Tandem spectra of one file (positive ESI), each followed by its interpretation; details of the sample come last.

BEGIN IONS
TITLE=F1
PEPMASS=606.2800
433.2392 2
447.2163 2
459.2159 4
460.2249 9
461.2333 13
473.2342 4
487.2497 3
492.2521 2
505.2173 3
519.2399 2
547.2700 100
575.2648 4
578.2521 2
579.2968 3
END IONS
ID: Unassigned. Retention time: 8.1 min.

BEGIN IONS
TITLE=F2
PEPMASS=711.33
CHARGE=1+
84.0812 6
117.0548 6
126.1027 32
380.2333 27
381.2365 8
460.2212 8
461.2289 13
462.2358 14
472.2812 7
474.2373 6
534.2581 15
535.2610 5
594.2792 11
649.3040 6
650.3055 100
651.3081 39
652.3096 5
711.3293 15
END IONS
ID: Low-mass fragments fit 117.0548 C5H9O3+, 84.0812 C5H10N+. Retention time: 7.6 min.

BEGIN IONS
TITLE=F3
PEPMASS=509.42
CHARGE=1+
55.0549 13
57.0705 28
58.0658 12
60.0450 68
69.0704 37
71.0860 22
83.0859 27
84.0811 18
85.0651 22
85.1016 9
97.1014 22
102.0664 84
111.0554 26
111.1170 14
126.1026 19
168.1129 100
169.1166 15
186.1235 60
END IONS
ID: Low-mass fragments fit 168.1129 C8H14N3O+, 111.1170 C8H15+, 111.0554 C5H7N2O+, 102.0664 C3H8N3O+, 97.1014 C7H13+, 85.1016 C6H13+, 85.0651 C5H9O+, 84.0811 C5H10N+, 83.0859 C6H11+, 71.0860 C5H11+, 69.0704 C5H9+, 60.0450 C2H6NO+, 58.0658 C3H8N+, 57.0705 C4H9+, 55.0549 C4H7+. Retention time: 8.0 min.

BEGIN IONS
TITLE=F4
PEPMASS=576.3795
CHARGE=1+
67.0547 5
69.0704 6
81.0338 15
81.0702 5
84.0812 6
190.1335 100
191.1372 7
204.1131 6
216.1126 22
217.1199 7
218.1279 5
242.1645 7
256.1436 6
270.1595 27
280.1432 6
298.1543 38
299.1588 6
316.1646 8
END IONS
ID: Low-mass fragments fit 84.0812 C5H10N+, 81.0702 C6H9+, 81.0338 C5H5O+, 69.0704 C5H9+. Retention time: 8.1 min.

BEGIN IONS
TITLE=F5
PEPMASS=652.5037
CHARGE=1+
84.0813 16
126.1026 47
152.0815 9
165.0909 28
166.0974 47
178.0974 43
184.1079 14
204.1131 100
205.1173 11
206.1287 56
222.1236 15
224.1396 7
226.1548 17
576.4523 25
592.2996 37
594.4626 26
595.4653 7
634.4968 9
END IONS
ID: Low-mass fragments fit 166.0974 C8H12N3O+, 152.0815 C7H10N3O+, 84.0813 C5H10N+. Retention time: 7.7 min.

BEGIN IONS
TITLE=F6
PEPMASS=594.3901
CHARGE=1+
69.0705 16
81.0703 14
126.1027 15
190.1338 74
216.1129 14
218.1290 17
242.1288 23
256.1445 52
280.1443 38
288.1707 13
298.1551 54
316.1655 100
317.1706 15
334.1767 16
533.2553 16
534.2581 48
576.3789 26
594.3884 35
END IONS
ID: Low-mass fragments fit 81.0703 C6H9+, 69.0705 C5H9+. Retention time: 7.9 min.

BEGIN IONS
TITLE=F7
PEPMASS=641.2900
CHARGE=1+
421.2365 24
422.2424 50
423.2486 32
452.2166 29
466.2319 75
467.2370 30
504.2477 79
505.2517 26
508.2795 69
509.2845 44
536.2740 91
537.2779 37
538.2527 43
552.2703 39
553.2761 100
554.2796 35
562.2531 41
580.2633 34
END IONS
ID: Not annotated. Retention time: 7.8 min.

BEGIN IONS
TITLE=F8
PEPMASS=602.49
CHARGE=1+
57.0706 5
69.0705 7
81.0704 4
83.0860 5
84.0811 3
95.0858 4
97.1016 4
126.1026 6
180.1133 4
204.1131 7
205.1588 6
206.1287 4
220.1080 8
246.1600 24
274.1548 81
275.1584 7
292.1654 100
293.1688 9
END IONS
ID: Low-mass fragments fit 83.0860 C6H11+, 69.0705 C5H9+. Retention time: 7.6 min.

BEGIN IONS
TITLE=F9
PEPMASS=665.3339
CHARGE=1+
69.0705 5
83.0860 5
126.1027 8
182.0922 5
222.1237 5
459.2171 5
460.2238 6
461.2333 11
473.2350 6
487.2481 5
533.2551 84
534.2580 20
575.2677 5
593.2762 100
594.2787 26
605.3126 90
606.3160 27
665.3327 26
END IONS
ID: Low-mass fragments fit 83.0860 C6H11+. Retention time: 7.9 min.

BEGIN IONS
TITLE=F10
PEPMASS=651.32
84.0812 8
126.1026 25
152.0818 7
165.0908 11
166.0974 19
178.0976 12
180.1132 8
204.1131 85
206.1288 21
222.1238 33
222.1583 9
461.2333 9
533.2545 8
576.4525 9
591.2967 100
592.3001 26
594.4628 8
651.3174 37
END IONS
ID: Low-mass fragments fit 166.0974 C8H12N3O+, 152.0818 C7H10N3O+, 84.0812 C5H10N+. Retention time: 7.7 min.

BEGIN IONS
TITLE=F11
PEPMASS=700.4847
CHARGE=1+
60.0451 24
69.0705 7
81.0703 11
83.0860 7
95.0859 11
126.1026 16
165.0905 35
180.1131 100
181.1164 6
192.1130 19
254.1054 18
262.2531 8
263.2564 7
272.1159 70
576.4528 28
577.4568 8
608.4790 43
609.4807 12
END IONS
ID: Low-mass fragments fit 95.0859 C7H11+, 83.0860 C6H11+, 81.0703 C6H9+, 69.0705 C5H9+, 60.0451 C2H6NO+. Retention time: 7.7 min.

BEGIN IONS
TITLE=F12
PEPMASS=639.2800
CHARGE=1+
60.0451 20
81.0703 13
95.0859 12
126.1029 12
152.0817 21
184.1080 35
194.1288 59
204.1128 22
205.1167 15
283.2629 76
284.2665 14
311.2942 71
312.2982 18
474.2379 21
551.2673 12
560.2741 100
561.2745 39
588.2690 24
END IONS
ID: Low-mass fragments fit 152.0817 C7H10N3O+, 95.0859 C7H11+, 81.0703 C6H9+, 60.0451 C2H6NO+. Retention time: 8.1 min.

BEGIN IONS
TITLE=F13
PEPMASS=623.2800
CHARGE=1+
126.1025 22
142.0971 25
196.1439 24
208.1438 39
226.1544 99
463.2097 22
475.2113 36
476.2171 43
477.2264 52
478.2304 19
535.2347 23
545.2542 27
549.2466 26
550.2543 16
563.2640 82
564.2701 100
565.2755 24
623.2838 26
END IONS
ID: Low-mass fragments fit 142.0971 C6H12N3O+. Retention time: 8.2 min.

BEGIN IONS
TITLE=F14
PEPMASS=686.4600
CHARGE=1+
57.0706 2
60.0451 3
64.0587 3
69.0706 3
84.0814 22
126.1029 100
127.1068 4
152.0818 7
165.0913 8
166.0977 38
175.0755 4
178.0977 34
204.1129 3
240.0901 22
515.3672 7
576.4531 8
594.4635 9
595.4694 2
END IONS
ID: Low-mass fragments fit 166.0977 C8H12N3O+, 152.0818 C7H10N3O+, 84.0814 C5H10N+. Retention time: 7.7 min.

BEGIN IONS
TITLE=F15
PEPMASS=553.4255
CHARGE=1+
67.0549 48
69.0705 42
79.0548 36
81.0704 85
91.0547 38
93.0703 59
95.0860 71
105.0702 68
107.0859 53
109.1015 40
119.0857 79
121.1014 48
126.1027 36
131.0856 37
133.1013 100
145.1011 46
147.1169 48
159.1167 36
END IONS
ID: Low-mass fragments fit 159.1167 C12H15+, 147.1169 C11H15+, 145.1011 C11H13+, 133.1013 C10H13+, 131.0856 C10H11+, 121.1014 C9H13+, 119.0857 C9H11+, 109.1015 C8H13+, 107.0859 C8H11+, 105.0702 C8H9+, 95.0860 C7H11+, 93.0703 C7H9+, 91.0547 C7H7+, 81.0704 C6H9+, 79.0548 C6H7+, 69.0705 C5H9+, 67.0549 C5H7+. Retention time: 7.9 min.

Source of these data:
Source: Euphorbiaceae
Mass spectrometer: Q-Exactive Plus
Preparation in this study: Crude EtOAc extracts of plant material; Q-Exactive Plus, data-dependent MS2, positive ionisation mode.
Method: Q-Exactive Plus, ddMS2, positive mode
Material: plant crude extract
Setting: New Caledonia
Extract: ethyl acetate
Data set: New Caledonian Euphorbiaceae part1
